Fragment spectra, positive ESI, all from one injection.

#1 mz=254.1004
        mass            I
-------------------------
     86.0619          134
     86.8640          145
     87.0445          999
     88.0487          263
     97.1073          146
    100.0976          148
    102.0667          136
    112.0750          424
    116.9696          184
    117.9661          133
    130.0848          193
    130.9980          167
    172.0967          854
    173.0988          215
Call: [M+Na]+ of C10H17NO5; best candidate, uncertain: 2-[acetyl(2-acetyloxyethyl)amino]ethyl acetate, CC(=O)OCCN(CCOC(C)=O)C(C)=O. Retention time: 13.5 min.
Structure candidates for C10H17NO5 [M+Na]+, most likely first: 2-[acetyl(2-acetyloxyethyl)amino]ethyl acetate, CC(=O)OCCN(CCOC(C)=O)C(C)=O, p=0.51; none of these, p=0.49
Peak formulas, by exact mass: 86.0619 = C4H8NO+ (C6H9NaO4 lost); 87.0445 = C4H7O2+ (C6H10NNaO3 lost); 130.0848 = C6H12NO2+ (C4H5NaO3 lost); 130.9980 = C4H3O5+ (C6H14NNa lost); 172.0967 = C8H14NO3+ (C2H3NaO2 lost)

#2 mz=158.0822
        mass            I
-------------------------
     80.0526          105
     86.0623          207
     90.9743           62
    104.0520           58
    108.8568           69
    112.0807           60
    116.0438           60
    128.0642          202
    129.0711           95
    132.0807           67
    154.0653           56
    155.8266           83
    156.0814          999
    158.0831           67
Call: Tentative composition C7H12NO3+. A better scan would help confirm this. Some main peaks are unassigned, so the spectrum may be mixed. Retention time: 13.6 min.

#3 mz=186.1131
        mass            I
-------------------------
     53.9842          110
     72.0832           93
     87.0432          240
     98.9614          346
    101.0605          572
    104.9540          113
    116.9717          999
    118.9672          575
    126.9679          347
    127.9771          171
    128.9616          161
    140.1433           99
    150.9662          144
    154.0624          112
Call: Tentative composition C9H16NO3+. A better scan would help confirm this. Some main peaks are unassigned, so the spectrum may be mixed. Retention time: 13.9 min.

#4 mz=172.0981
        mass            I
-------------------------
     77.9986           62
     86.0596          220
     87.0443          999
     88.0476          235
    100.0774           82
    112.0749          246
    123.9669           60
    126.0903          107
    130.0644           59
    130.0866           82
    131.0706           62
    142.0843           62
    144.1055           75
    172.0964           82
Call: Tentative composition C8H14NO3+. A better scan would help confirm this. Retention time: 14.0 min.
Peak formulas, by exact mass: 77.9986 = C4NO+ (C4H14O2 lost); 86.0596 = C4H8NO+ (C4H6O2 lost); 87.0443 = C4H7O2+ (C4H7NO lost); 100.0774 = C5H10NO+ (C3H4O2 lost); 112.0749 = C6H10NO+ (C2H4O2 lost); 126.0903 = C7H12NO+ (CH2O2 lost); 130.0866 = C6H12NO2+ (C2H2O lost); 131.0706 = C6H11O3+ (C2H3N lost)

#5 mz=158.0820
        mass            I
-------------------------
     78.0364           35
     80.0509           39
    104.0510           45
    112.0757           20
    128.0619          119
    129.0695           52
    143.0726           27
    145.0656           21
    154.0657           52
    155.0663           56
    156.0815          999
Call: Tentative composition C7H12NO3+. A better scan would help confirm this. Some main peaks are unassigned, so the spectrum may be mixed. Retention time: 14.0 min.

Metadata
Source given for the study: environmental samples
Instrument: maXis
Preparation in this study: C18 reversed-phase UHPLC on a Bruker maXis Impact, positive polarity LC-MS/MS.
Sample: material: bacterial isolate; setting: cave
Dataset: Cave Bacteria Metabolic Profiling
Keywords: Cave Bacteria
